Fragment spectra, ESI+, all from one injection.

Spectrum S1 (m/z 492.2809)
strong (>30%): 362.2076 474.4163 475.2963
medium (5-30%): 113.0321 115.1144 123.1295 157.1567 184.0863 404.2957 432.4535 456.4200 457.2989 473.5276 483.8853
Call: Composition C23H42NO10+; not identified further. This scan alone may not settle the call. Observed at 5.4 min.

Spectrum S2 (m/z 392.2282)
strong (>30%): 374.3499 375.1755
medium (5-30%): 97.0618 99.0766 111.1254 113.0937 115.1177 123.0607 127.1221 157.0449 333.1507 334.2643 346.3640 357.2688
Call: Ion formula probably C18H34NO8+. This scan alone may not settle the call. Some main peaks are unassigned, so the spectrum may be mixed. Observed at 5.5 min.

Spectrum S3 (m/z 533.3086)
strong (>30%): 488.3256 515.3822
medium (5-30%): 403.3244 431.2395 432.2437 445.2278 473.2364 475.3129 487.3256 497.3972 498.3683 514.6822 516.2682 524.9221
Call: Ion formula probably C28H46NaO8+. Some main peaks are unassigned, so the spectrum may be mixed. Observed at 5.5 min.

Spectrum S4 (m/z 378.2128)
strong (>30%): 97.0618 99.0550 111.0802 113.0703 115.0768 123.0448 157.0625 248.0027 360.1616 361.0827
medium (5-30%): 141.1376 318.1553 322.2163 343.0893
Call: Fragments with one fitting formula: 123.0448 C7H7O2+, 111.0802 C7H11O+, 99.0550 C4H7N2O+. No formula scored well. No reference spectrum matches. Observed at 5.6 min.

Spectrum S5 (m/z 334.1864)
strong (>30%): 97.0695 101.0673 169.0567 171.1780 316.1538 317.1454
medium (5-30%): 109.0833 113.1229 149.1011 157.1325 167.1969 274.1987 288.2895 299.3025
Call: Composition C15H28NO7+; not identified further. This scan alone may not settle the call. Observed at 5.7 min.

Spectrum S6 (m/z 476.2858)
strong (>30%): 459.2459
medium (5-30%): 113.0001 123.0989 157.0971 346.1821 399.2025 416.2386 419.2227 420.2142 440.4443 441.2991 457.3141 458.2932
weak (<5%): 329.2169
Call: Ion formula probably C23H42NO9+. This scan alone may not settle the call. Observed at 5.8 min.

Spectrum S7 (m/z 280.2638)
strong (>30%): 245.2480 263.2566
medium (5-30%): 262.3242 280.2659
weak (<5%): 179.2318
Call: Composition C18H34NO+; not identified further. This scan alone may not settle the call. Some main peaks are unassigned, so the spectrum may be mixed. Observed at 5.9 min.

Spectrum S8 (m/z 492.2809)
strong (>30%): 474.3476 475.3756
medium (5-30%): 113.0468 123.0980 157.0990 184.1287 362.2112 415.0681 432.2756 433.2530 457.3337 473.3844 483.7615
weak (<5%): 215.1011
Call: Composition C23H42NO10+; not identified further. This scan alone may not settle the call. Observed at 5.9 min.

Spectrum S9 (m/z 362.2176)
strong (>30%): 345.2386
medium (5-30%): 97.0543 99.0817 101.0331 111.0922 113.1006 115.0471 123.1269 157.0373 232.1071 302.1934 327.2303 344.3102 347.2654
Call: Composition C17H32NO7+; not identified further. This scan alone may not settle the call. Observed at 5.9 min.

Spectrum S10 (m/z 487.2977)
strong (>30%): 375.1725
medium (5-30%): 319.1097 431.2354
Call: [M+H]+ of C29H43O4P; best candidate, uncertain: CC(C)(C)c1cc2c(c(C(C)(C)C)c1)OP(=O)(O)Oc1c(cc(C(C)(C)C)cc1C(C)(C)C)C2. Observed at 6.0 min.
Peak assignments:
431.2354 = C25H36O4P+ loss of C4H8
375.1725 = C21H28O4P+ loss of C8H16
319.1097 = C17H20O4P+ loss of C12H24
Possible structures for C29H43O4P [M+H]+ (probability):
CC(C)(C)c1cc2c(c(C(C)(C)C)c1)OP(=O)(O)Oc1c(cc(C(C)(C)C)cc1C(C)(C)C)C2 53%
CC(C)(C)c1ccc2c(C(C)(C)C)c1Cc1c(C(C)(C)C)ccc(c1C(C)(C)C)OP(=O)(O)O2 4%
COP1(=O)Oc2c(cc(C(C)(C)C)cc2C(C)(C)C)-c2cc(C(C)(C)C)cc(C(C)(C)C)c2O1 4%
CC(C)(C)c1cc2c(c(C(C)(C)C)c1)Cc1c(cc(C(C)(C)C)cc1C(C)(C)C)OP(=O)(O)O2 4%
not listed 35%

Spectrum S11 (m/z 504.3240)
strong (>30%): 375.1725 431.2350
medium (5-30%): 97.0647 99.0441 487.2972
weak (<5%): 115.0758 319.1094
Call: Ion formula probably C29H47NO4P+. Observed at 6.0 min.
Peak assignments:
487.2972 = C29H44O4P+ loss of NH3
431.2350 = C25H36O4P+ loss of C4H11N
375.1725 = C21H28O4P+ loss of C8H19N
319.1094 = C17H20O4P+ loss of C12H27N
97.0647 = C6H9O+
Possible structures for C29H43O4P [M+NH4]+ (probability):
CC(C)(C)c1cc2c(c(C(C)(C)C)c1)OP(=O)(O)Oc1c(cc(C(C)(C)C)cc1C(C)(C)C)C2 47%
not listed 53%

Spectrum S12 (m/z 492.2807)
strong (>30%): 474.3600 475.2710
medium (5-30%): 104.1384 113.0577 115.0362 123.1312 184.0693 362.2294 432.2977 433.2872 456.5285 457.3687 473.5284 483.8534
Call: Composition C23H42NO10+; not identified further. This scan alone may not settle the call. Observed at 6.3 min.

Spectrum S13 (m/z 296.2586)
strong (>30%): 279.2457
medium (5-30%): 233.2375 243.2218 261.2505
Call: Ion formula probably C18H34NO2+. This scan alone may not settle the call. Some main peaks are unassigned, so the spectrum may be mixed. Observed at 6.3 min.

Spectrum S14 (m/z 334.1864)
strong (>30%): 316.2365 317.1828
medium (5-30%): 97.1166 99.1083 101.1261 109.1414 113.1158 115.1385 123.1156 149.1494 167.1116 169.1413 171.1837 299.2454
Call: Composition C15H28NO7+; not identified further. This scan alone may not settle the call. Observed at 6.4 min.

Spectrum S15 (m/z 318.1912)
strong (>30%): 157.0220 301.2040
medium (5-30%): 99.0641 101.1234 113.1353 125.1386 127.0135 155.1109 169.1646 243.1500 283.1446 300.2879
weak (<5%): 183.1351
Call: Composition C15H28NO6+; not identified further. This scan alone may not settle the call. Observed at 6.4 min.

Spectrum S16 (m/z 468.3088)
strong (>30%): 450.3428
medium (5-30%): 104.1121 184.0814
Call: Composition C22H47NO7P+; not identified further. This scan alone may not settle the call. Some main peaks are unassigned, so the spectrum may be mixed. Observed at 6.4 min.

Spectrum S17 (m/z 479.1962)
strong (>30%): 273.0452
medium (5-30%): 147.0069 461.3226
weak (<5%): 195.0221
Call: C21H37O8P2+; most likely C21H36O8P2 as [M+H]+. No structure assigned. This scan alone may not settle the call. Observed at 6.5 min.
Peak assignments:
273.0452 = C11H15O4P2+
Possible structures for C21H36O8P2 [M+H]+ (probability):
COP(=O)(OC)OCC1(CO)COP(Oc2ccc(C(C)(C)C)cc2C(C)(C)C)OC1 (in silico) 10%
not listed 90%

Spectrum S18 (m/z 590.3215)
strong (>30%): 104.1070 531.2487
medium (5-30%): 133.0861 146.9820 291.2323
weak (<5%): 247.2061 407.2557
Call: A weak lead: LPC 22:6, C30H50NO7P, [M+Na]+. Observed at 6.6 min.
Peak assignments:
531.2487 = C27H41NaO7P+ loss of C3H9N
291.2323 = C19H31O2+
247.2061 = C17H27O+
146.9820 = C2H5NaO4P+
104.1070 = C5H14NO+

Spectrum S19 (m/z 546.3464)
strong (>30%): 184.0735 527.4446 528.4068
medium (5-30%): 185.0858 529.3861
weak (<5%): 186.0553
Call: Ion formula probably C28H51NO7P+. What was isolated is the M+2 isotope of that ion. Observed at 6.7 min.

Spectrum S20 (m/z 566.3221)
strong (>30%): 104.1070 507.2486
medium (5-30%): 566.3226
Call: Probably LPC 20:4, C28H50NO7P, as [M+Na]+. Observed at 6.7 min.
Peak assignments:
566.3226 = C28H50NNaO7P+ precursor
507.2486 = C25H41NaO7P+ loss of C3H9N
104.1070 = C5H14NO+

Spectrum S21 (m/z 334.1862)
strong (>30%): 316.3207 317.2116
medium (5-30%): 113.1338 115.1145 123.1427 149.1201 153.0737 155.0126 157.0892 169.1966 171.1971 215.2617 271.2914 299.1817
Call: Composition C15H28NO7+; not identified further. This scan alone may not settle the call. Observed at 6.9 min.

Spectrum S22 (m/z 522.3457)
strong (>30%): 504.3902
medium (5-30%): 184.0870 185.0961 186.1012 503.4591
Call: Ion formula probably C26H51NO7P+. What was isolated is the M+2 isotope of that ion. Observed at 6.9 min.

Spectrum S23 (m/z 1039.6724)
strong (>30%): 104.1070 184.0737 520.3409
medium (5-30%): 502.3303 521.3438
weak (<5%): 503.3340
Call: Ion formula probably C52H101N2O14P2+. Observed at 6.9 min.
Peak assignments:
184.0737 = C5H15NO4P+
104.1070 = C5H14NO+

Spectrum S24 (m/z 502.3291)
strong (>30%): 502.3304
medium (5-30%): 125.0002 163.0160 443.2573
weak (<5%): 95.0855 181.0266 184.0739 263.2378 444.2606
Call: Probably LPC O-18:4, C26H48NO6P, as [M+H]+. Observed at 6.9 min.
Peak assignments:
502.3304 = C26H49NO6P+ precursor
443.2573 = C23H40O6P+ loss of C3H9N
263.2378 = C18H31O+
184.0739 = C5H15NO4P+
181.0266 = C5H10O5P+
163.0160 = C5H8O4P+
125.0002 = C2H6O4P+
95.0855 = C7H11+

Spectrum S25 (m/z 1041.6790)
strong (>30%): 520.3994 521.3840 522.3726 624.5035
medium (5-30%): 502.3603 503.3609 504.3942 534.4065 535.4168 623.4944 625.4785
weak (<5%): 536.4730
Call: Ion formula probably C52H101N2O14P2+. What was isolated is the M+2 isotope of that ion. Observed at 6.9 min.

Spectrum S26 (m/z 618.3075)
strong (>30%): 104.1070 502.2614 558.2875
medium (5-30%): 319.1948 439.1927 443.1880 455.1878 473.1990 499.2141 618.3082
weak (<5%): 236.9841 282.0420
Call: Neutral losses: C2H4O2 to 558.2875. Fragments with one fitting formula: 104.1070 C5H14NO+. Possible markers: 104.1070 (choline). No formula scored well. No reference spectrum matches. Observed at 7.0 min.

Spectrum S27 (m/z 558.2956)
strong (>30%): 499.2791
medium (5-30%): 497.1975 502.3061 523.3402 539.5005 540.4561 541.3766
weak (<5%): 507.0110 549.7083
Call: Ion formula probably C26H50KNO7P+. Another ion of the same compound would help confirm this. Observed at 7.0 min.

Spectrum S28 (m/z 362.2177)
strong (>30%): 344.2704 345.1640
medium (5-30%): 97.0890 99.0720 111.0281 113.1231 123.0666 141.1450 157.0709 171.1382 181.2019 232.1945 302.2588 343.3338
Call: Composition C17H32NO7+; not identified further. This scan alone may not settle the call. Observed at 7.1 min.

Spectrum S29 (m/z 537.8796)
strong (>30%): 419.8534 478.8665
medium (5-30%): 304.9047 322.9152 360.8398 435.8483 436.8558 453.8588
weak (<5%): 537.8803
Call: Reads as inorganic or metal-containing ion. Observed at 7.1 min.

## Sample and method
Acquired on: LTQ Velos ETD
Study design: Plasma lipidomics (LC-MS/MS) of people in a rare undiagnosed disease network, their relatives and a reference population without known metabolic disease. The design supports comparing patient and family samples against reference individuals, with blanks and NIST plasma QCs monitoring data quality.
Method: LC-MS/MS lipidomics positive mode
Run type: pooled QC
Title: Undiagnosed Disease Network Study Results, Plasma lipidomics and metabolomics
